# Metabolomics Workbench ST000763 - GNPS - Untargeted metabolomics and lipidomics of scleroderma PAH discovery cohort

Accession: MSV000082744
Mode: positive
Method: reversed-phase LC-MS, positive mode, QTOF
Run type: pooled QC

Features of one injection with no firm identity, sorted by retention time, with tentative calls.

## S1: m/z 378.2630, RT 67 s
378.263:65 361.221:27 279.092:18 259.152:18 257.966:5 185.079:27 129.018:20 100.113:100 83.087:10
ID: C22H36NO4+; most likely C22H35NO4 as [M+H]+. No structure assigned. Class: Benzene and substituted derivatives. This scan alone may not settle the call.
Structure candidates for C22H35NO4 [M+H]+, most likely first: 14% CCCCCCCCOC(=O)c1ccccc1C(=O)OCCN(CC)CC; 86% not listed
Annotated peaks: m/z 100.113 C6H14N+; m/z 129.018 C5H5O4+; m/z 378.263 C22H36NO4+ precursor

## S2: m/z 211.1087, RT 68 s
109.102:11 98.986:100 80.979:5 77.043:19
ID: C8H20O4P+; most likely C8H19O4P as [M+H]+. No structure assigned. Much of the strong signal is not assigned to this ion.

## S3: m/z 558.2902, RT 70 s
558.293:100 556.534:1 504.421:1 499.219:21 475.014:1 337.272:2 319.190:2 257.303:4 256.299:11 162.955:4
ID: Mass differences fit C3H9N to 499.219. Ranked ion formulas (unconfirmed): C27H44NO11+ 0.45. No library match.

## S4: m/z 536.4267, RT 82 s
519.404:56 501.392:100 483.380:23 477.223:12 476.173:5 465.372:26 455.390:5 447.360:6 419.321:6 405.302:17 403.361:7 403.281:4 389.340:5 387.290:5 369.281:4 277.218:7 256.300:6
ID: C32H58NO5+; most likely C32H54O5 as [M+NH4]+. No structure assigned.
Annotated peaks: m/z 256.300 C17H38N+; m/z 277.218 C18H29O2+; m/z 389.340 C26H45O2+; m/z 405.302 C25H41O4+; m/z 447.360 C32H47O+ (loss of H11NO4); m/z 455.390 C31H51O2+ (loss of CH7NO3); m/z 465.372 C32H49O2+ (loss of H9NO3); m/z 501.392 C32H53O4+ (loss of H2O + NH3); m/z 519.404 C32H55O5+ (loss of NH3)

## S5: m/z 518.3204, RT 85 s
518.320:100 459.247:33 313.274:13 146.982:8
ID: Tentatively the lipid LPC 16:0 (C24H50NO7P, [M+Na]+).
Annotated peaks: m/z 146.982 C2H5NaO4P+; m/z 313.274 C19H37O3+; m/z 459.247 C21H41NaO7P+ (loss of C3H9N); m/z 518.320 C24H50NNaO7P+ precursor

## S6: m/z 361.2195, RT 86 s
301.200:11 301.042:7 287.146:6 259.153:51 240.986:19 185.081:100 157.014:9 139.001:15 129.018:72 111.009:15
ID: Mass differences fit C2H4O2 to 301.200. Low-mass fragments fit 111.009 C5H3O3+. Ranked ion formulas (unconfirmed): C16H34NaO7+ 0.17. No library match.

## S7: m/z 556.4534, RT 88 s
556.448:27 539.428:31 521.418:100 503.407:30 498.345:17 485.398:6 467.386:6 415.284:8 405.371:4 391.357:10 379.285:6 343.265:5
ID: Best ion formula, uncertain: C32H62NO6+.
Structure candidates for C32H58O6 [M+NH4]+, most likely first: 34% 13,20-dioxodotriacontanedioic acid, O=C(O)CCCCCCCCCCCC(=O)CCCCCCC(=O)CCCCCCCCCCCC(=O)O; 66% not listed
Annotated peaks: m/z 391.357 C26H47O2+; m/z 467.386 C32H51O2+ (loss of H11NO4); m/z 485.398 C32H53O3+ (loss of H9NO3); m/z 503.407 C32H55O4+ (loss of 2 H2O + NH3); m/z 521.418 C32H57O5+ (loss of H2O + NH3)

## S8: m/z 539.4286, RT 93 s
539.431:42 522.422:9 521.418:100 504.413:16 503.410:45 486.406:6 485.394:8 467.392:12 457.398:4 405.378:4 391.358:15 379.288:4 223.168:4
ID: Mass differences fit H2O to 521.418, 2 H2O to 503.410. No formula scored well. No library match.

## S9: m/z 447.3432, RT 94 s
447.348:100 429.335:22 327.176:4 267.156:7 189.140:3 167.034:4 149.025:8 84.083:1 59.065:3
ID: Best ion formula, uncertain: C26H48NaO4+.
Structure candidates for C26H48O4 [M+Na]+, most likely first: 11% bis(8-methylnonyl) cyclobutane-1,2-dicarboxylate, CC(C)CCCCCCCOC(=O)C1CCC1C(=O)OCCCCCCCC(C)C; 89% not listed
Annotated peaks: m/z 267.156 C13H24NaO4+; m/z 429.335 C26H46NaO3+ (loss of H2O); m/z 447.348 C26H48NaO4+ precursor

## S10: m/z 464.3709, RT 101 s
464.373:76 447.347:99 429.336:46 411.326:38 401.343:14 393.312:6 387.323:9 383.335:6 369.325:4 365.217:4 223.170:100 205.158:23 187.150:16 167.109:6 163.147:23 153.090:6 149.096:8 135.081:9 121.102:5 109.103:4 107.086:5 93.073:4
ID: C28H50NO4+; most likely C28H46O4 as [M+NH4]+. No structure assigned.
Annotated peaks: m/z 107.086 C8H11+; m/z 121.102 C9H13+; m/z 135.081 C9H11O+; m/z 149.096 C10H13O+; m/z 163.147 C12H19+; m/z 205.158 C14H21O+; m/z 223.170 C14H23O2+; m/z 401.343 C27H45O2+ (loss of CH5NO2); m/z 411.326 C28H43O2+ (loss of 2 H2O + NH3); m/z 429.336 C28H45O3+ (loss of H2O + NH3); m/z 447.347 C28H47O4+ (loss of NH3); m/z 464.373 C28H50NO4+ precursor

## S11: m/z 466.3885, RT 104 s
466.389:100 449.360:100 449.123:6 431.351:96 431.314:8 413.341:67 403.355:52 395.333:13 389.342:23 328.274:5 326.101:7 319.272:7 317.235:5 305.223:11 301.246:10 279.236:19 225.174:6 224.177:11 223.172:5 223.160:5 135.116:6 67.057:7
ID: Composition C28H52NO4+; not identified further. This scan alone may not settle the call.
Annotated peaks: m/z 389.342 C26H45O2+ (loss of C2H7NO2); m/z 395.333 C28H43O+ (loss of H9NO3); m/z 413.341 C28H45O2+ (loss of 2 H2O + NH3); m/z 431.351 C28H47O3+ (loss of H2O + NH3); m/z 466.389 C28H52NO4+ precursor

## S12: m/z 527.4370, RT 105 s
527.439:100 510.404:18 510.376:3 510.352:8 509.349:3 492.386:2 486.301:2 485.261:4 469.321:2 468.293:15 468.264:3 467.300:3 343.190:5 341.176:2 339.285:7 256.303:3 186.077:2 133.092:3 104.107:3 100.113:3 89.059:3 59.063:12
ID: Low-mass fragments fit 104.107 C5H14NO+, 100.113 C6H14N+, 89.059 C4H9O2+. No formula scored well. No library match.

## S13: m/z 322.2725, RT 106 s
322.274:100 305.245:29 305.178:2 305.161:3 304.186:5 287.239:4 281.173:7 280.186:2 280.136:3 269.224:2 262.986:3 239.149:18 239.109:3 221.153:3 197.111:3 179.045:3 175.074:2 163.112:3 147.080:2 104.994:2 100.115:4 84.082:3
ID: Best ion formula, uncertain: C20H36NO2+.

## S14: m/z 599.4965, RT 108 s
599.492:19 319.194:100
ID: Best ion formula, uncertain: C34H67N2O6+. Another ion of the same compound would help confirm this.

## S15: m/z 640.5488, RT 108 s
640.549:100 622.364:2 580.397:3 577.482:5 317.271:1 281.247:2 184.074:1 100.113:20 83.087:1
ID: Ranked ion formulas (unconfirmed): C38H74NO6+ 0.52. If C38H74NO6+: peaks explained: 577.482 C36H65O5+, 281.247 C18H33O2+. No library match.

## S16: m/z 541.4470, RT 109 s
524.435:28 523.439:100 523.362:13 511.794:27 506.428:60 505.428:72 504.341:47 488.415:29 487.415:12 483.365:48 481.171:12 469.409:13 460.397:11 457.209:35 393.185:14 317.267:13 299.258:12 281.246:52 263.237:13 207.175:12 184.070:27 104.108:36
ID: Best ion formula, uncertain: C32H61O6+. This scan alone may not settle the call.

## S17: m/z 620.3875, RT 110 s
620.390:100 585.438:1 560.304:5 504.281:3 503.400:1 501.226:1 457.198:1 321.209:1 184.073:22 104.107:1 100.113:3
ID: Best ion formula, uncertain: C31H59NO9P+. This scan alone may not settle the call.
Annotated peaks: m/z 100.113 C6H14N+; m/z 104.107 C5H14NO+; m/z 184.073 C5H15NO4P+; m/z 620.390 C31H59NO9P+ precursor

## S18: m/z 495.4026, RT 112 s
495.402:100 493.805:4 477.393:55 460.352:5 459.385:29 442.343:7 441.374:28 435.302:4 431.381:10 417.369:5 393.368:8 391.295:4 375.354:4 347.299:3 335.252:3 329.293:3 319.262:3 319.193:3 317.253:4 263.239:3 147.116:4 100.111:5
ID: Composition C30H55O5+; not identified further. This scan alone may not settle the call.
Annotated peaks: m/z 263.239 C18H31O+; m/z 441.374 C30H49O2+ (loss of 3 H2O); m/z 459.385 C30H51O3+ (loss of 2 H2O); m/z 477.393 C30H53O4+ (loss of H2O); m/z 495.402 C30H55O5+ precursor

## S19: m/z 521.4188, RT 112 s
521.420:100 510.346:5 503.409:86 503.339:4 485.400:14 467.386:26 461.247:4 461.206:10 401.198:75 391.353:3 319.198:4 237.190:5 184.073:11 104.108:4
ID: Best ion formula, uncertain: C32H57O5+.
Structure candidates for C32H56O5 [M+H]+, most likely first: 38% CCCCCCCCOC(=O)CCC(C)C1CCC2C3C(O)CC4CC(O)CCC4(C)C3CC(O)C12C; 4% CC(C)CCCCCOC(=O)CCC(C)C1CCC2C3C(O)CC4CC(O)CCC4(C)C3CC(O)C12C; 58% not listed
Annotated peaks: m/z 184.073 C9H12O4+•; m/z 467.386 C32H51O2+ (loss of 3 H2O); m/z 485.400 C32H53O3+ (loss of 2 H2O); m/z 503.409 C32H55O4+ (loss of H2O); m/z 521.420 C32H57O5+ precursor

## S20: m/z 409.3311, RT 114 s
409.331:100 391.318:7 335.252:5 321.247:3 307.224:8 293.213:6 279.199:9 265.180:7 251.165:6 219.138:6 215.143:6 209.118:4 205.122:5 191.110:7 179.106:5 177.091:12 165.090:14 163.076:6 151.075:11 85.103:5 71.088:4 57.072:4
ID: Best ion formula, uncertain: C25H45O4+. This scan alone may not settle the call.
Annotated peaks: m/z 151.075 C9H11O2+; m/z 163.076 C10H11O2+; m/z 165.090 C10H13O2+; m/z 177.091 C11H13O2+; m/z 179.106 C11H15O2+; m/z 205.122 C13H17O2+; m/z 209.118 C12H17O3+; m/z 215.143 C15H19O+; m/z 219.138 C14H19O2+; m/z 251.165 C15H23O3+; m/z 265.180 C16H25O3+; m/z 293.213 C18H29O3+; m/z 409.331 C25H45O4+ precursor

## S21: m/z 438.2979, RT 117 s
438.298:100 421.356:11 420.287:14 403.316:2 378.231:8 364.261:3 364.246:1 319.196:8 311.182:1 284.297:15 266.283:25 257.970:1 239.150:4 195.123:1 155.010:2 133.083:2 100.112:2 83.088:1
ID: Composition C21H45NO6P+; not identified further. This scan alone may not settle the call.

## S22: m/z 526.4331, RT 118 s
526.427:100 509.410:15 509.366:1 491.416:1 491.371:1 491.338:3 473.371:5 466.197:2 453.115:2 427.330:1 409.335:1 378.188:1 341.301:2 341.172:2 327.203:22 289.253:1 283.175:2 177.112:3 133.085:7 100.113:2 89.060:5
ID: Mass differences fit NH3 to 509.410. Low-mass fragments fit 100.113 C6H14N+, 89.060 C4H9O2+. No formula scored well. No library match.
